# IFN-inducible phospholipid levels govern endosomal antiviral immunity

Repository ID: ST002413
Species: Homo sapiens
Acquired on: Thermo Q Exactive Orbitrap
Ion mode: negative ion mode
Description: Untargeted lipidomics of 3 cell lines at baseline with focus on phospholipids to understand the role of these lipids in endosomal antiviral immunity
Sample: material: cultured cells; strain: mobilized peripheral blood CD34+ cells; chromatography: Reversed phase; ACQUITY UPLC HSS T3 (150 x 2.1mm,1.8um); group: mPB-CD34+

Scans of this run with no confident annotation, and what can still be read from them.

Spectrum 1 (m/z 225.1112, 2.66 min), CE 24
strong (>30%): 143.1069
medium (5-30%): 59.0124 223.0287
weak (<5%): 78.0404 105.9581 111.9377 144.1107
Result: Ranked ion formulas (unconfirmed): C12H17O4- (score 0.28, explains 38%).

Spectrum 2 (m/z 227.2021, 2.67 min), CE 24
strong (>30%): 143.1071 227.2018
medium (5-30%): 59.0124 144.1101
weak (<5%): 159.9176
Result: Tentative composition C14H27O2-. Likely class: Fatty Acyls.
Annotated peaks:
- 143.1071 C8H15O2-
- 227.2018 precursor
Candidates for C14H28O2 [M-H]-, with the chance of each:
- 0.25 Hexyl octanoate, CCCCCCCC(=O)OCCCCCC
- 0.75 other

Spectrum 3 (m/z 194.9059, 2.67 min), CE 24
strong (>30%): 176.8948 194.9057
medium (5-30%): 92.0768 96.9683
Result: Likely inorganic or metal-containing ion. This scan alone may not settle the call.

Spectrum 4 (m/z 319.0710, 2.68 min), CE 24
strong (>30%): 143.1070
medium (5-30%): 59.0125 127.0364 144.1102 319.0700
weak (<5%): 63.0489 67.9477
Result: Ranked ion formulas (unconfirmed): C11H16N2O7P- (score 0.35, explains 71%).

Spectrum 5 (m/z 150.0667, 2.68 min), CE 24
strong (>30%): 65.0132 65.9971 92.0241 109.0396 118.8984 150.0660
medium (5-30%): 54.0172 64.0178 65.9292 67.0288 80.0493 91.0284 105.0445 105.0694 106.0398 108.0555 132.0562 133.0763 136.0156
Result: Losses from the precursor: H2O to 132.0562, C2H2O to 108.0555, CH3NO to 105.0445.

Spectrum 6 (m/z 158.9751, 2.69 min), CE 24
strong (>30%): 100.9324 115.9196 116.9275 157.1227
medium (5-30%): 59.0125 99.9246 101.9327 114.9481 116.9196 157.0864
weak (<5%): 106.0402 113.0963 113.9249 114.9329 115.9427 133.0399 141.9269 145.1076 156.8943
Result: Likely inorganic or metal-containing ion.

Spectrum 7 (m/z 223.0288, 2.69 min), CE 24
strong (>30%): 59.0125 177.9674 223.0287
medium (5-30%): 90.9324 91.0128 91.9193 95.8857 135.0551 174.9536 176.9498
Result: Likely inorganic or metal-containing ion. The spectrum may be mixed.

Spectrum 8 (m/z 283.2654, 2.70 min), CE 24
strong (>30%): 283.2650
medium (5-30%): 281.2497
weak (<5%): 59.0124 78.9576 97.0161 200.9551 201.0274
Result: Ion C18H35O2-, likely [M-H]- of C18H36O2; structure open.

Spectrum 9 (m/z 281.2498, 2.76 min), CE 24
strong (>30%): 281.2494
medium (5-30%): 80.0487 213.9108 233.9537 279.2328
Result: Tentative composition C18H33O2-. This scan alone may not settle the call.

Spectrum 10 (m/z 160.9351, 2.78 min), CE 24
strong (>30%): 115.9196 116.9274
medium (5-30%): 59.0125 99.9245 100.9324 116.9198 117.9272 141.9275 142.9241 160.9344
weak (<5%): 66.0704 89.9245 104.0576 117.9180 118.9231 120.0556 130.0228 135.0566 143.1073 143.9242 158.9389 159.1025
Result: Likely inorganic or metal-containing ion. The spectrum may be mixed.

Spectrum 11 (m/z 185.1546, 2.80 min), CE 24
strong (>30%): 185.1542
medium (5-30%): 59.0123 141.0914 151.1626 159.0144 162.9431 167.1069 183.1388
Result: Ion formula C11H21O2-; adduct and structure open. This scan alone may not settle the call. The spectrum may be mixed.

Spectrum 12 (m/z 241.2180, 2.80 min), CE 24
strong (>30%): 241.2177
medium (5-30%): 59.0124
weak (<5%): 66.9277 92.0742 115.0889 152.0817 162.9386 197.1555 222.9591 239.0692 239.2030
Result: Tentative composition C15H29O2-. This scan alone may not settle the call.

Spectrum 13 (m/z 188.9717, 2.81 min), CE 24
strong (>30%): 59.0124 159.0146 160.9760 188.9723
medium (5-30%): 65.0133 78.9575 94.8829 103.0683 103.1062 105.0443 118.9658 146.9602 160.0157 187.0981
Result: Losses from the precursor: CO to 160.9760, C2H2O to 146.9602.

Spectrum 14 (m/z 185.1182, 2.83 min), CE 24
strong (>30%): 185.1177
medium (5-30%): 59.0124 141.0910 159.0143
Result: Tentative composition C10H17O3-. This scan alone may not settle the call. The spectrum may be mixed.

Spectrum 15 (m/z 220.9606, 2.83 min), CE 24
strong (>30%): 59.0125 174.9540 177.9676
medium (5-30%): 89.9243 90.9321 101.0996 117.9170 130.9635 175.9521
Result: Likely inorganic or metal-containing ion.

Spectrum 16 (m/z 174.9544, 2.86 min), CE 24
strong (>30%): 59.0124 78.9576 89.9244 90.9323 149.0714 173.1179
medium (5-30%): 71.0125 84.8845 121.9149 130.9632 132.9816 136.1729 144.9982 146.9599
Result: Likely inorganic or metal-containing ion. This scan alone may not settle the call.

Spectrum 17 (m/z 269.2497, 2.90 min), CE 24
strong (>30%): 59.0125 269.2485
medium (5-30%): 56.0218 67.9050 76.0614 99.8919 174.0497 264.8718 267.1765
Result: Ion formula C17H33O2-; adduct and structure open. This scan alone may not settle the call. The spectrum may be mixed.

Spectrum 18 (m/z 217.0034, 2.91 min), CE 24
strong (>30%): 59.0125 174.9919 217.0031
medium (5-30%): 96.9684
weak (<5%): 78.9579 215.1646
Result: Ranked ion formulas (unconfirmed): C4H11O6P2- (score 0.73, explains 70%). Top candidate: [M-H]- of C4H12O6P2. If C4H11O6P2-: main product ions: 174.9919 C2H9O5P2-, 59.0125 C2H3O2-. Losses from the precursor: C2H2O to 174.9919.

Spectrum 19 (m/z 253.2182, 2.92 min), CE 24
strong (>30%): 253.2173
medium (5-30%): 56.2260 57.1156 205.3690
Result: Tentative composition C16H29O2-. This scan alone may not settle the call.

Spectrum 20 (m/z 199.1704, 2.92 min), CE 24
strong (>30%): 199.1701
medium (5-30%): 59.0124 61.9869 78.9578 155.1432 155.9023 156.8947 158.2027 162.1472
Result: Tentative composition C12H23O2-. This scan alone may not settle the call.

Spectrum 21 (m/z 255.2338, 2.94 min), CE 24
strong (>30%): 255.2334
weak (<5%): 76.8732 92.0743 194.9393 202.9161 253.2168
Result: Tentative composition C16H31O2-.

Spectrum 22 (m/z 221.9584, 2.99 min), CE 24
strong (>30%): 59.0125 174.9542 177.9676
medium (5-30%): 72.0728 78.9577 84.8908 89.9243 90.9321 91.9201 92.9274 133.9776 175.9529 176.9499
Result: Likely inorganic or metal-containing ion.
